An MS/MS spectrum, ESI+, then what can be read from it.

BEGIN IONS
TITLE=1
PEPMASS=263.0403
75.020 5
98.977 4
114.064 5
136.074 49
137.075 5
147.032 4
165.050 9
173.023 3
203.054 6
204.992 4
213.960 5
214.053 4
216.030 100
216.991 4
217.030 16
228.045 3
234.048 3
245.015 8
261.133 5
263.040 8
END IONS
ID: Tentatively tyrosine O-sulfate, NC(Cc1ccc(OS(=O)(=O)O)cc1)C(=O)O (C9H11NO6S, [M+H]+). Likely class: Carboxylic acids and derivatives. What was isolated is the M+1 isotope of that ion. Confidence 0.68. It comes off at 23 s.

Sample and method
Organism: Homo sapiens
Mass spectrometer: maXis
Sample: material: urine; clinical group: healthy
Project: DrugMetabolism
Repository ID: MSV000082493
